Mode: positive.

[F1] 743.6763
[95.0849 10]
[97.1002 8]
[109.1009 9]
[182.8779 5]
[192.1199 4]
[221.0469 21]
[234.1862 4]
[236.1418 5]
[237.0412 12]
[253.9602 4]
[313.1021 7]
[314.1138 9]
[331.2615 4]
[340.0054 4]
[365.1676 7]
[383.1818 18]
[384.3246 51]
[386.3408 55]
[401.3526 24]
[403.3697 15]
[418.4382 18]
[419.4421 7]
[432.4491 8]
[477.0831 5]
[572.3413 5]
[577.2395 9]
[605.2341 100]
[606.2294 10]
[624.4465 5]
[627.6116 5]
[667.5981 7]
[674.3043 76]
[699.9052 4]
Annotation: Tentative composition C49H88N2NaO+. This scan alone may not settle the call. Retention 33.3 min.

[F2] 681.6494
[100.1116 13] C6H14N+
[364.3570 21] C24H46NO+
[381.3833 82] C24H49N2O+
[645.6281 100] C42H81N2O2+ loss of 2 H2O
Annotation: Tentatively CCCCCCC(O)CCCCCCCCCCC(=O)NCCCCCCNC(=O)CCCCCCCCCCC(O)CCCCCC or a related isomer (C42H84N2O4, [M+H]+). Class: Fatty Acyls. Confidence 0.58. Retention 33.0 min.
Structure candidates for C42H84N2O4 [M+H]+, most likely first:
- CCCCCCC(O)CCCCCCCCCCC(=O)NCCCCCCNC(=O)CCCCCCCCCCC(O)CCCCCC: 0.58
- something else: 0.42

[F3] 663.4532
[551.3853 4]
[552.3687 14] C35H53O3P+•
[607.6223 23]
[608.4123 100]
[645.7147 4]
[646.6609 10]
Annotation: [M+H]+ of C42H63O4P, probably Tris(2,4-di-tert-butylphenyl)phosphate, CC(C)(C)c1ccc(OP(=O)(Oc2ccc(C(C)(C)C)cc2C(C)(C)C)Oc2ccc(C(C)(C)C)cc2C(C)(C)C)c(C(C)(C)C)c1. Class: Organic phosphoric acids and derivatives. This scan alone may not settle the call. Confidence 0.77. Retention 33.1 min.
Structure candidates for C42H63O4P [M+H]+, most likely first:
- Tris(2,4-di-tert-butylphenyl)phosphate, CC(C)(C)c1ccc(OP(=O)(Oc2ccc(C(C)(C)C)cc2C(C)(C)C)Oc2ccc(C(C)(C)C)cc2C(C)(C)C)c(C(C)(C)C)c1: 0.77
- something else: 0.23

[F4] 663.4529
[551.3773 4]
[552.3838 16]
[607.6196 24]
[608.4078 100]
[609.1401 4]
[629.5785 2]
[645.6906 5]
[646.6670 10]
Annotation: The ion is C42H64O4P+. This scan alone may not settle the call. Some main peaks are unassigned, so the spectrum may be mixed. Retention 33.0 min.

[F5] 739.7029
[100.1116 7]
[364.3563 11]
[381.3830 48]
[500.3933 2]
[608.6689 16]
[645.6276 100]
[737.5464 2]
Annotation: Tentative formulas, best first: C49H91N2O2+, score 0.66. Assuming C49H91N2O2+: assigned ions: 645.6276 C42H81N2O2+, 608.6689 C41H86NO+, 381.3830 C24H49N2O+, 364.3563 C24H46NO+, 100.1116 C6H14N+. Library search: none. Retention 33.2 min.

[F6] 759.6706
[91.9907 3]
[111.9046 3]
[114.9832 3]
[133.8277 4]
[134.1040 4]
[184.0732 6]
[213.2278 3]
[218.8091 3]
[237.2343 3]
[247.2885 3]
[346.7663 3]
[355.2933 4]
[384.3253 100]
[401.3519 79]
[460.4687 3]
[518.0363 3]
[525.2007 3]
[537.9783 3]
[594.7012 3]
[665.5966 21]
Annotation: Tentative formulas, best first: C44H92N2O5P+, score 0.14. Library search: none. Retention 33.3 min.

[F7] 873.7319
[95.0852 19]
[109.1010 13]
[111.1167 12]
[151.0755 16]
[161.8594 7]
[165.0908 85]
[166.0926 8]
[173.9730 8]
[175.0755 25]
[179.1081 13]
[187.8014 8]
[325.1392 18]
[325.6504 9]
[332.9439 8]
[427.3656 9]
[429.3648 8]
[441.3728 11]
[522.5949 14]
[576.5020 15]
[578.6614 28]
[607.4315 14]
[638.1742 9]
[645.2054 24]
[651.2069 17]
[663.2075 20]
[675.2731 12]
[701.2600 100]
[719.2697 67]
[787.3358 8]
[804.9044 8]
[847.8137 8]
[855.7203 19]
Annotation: Precursor loses H2O to 855.7203. Small ions: 165.0908 C10H13O2+, 151.0755 C9H11O2+, 111.1167 C8H15+, 109.1010 C8H13+, 95.0852 C7H11+. No formula scored well. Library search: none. Retention 33.2 min.

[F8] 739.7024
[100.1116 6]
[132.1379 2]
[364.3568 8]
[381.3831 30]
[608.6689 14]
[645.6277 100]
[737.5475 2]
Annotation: Tentative formulas, best first: C49H91N2O2+, score 0.51. Assuming C49H91N2O2+: fragments: 645.6277 C42H81N2O2+, 608.6689 C41H86NO+, 381.3831 C24H49N2O+, 364.3568 C24H46NO+, 100.1116 C6H14N+. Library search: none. Retention 33.0 min.

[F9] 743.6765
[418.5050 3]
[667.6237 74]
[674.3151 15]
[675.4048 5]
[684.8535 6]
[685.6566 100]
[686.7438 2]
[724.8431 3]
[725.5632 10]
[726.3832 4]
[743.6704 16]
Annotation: Tentative composition C49H88N2NaO+. This scan alone may not settle the call. Retention 33.1 min.

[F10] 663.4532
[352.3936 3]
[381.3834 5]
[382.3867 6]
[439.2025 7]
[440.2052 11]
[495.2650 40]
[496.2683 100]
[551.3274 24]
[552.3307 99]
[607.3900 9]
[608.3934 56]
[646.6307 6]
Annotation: The ion is C42H64O4P+. Some main peaks are unassigned, so the spectrum may be mixed. Retention 33.1 min.

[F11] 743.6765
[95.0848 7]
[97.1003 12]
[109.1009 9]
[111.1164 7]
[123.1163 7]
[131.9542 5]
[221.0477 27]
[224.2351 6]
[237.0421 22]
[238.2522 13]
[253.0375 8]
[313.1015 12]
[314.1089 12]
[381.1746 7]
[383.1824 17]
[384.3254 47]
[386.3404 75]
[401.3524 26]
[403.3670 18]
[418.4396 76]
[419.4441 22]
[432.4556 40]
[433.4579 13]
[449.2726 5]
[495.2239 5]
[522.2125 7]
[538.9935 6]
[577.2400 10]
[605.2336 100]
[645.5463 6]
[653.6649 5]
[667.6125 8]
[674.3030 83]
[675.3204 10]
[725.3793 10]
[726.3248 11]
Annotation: Tentative composition C49H88N2NaO+. This scan alone may not settle the call. Retention 33.1 min.

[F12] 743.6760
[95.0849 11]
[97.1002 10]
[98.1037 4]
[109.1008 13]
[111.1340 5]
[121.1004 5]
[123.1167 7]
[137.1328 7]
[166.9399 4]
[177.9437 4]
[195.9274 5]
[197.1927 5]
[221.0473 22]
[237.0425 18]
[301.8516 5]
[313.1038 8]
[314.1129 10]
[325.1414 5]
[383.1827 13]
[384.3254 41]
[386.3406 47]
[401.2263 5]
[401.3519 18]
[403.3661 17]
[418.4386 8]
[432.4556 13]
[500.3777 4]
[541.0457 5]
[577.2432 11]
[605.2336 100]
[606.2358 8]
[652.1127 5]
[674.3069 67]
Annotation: Small ions: 123.1167 C9H15+, 121.1004 C9H13+, 109.1008 C8H13+, 95.0849 C7H11+. No formula scored well. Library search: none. Retention 32.9 min.

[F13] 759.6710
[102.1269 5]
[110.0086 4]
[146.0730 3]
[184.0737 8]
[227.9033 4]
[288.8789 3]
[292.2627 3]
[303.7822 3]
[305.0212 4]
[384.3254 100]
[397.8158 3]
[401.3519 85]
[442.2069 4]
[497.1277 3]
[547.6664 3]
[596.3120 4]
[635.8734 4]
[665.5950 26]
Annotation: Tentative formulas, best first: C44H92N2O5P+, score 0.25. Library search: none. Retention 32.9 min.

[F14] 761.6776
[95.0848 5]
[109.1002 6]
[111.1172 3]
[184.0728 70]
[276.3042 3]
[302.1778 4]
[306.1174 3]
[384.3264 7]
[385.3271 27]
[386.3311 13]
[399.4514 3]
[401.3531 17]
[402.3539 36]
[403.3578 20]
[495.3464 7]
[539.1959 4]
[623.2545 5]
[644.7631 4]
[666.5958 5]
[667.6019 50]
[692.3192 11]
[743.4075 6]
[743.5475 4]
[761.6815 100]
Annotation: Small ions: 109.1002 C8H13+, 95.0848 C7H11+. No formula scored well. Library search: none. Retention 33.2 min.

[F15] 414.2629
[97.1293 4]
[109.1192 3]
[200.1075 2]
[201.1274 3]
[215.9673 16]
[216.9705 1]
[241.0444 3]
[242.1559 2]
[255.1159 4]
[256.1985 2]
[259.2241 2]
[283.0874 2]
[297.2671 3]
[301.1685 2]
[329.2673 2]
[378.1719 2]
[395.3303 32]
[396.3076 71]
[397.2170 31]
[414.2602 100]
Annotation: The ion is C25H36NO4+. This scan alone may not settle the call. Some main peaks are unassigned, so the spectrum may be mixed. Retention 32.9 min.

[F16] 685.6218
[105.0694 7] C8H9+
[131.0851 3]
[282.2787 3]
[355.2986 8] C25H39O+
[367.2985 3]
[384.3254 65] C26H42NO+
[386.3407 100] C26H44NO+
[401.3516 14] C26H45N2O+
[403.3670 12] C26H47N2O+
[667.6431 3]
Annotation: Tentative composition C44H81N2O3+. Confidence 0.67. Retention 33.2 min.
Structure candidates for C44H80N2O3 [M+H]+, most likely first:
- CCCCCCCCCCCCCCCCCC(=O)NCc1cccc(CNC(=O)CCCCCCCCCCC(O)CCCCCC)c1: 0.15
- CCCCCCCCCCCCCCCCCC(=O)NCc1ccc(CNC(=O)CCCCCCCCCCC(O)CCCCCC)cc1 (in silico): 0.04
- something else: 0.81

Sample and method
Source given for the study: soil microbial community
Instrument: LTQ Orbitrap Velos Pro
Material: arid grassland soil
Method: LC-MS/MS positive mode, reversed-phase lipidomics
Treatment: dry soil, no rewetting
Time: 0 min after wet-up
Project: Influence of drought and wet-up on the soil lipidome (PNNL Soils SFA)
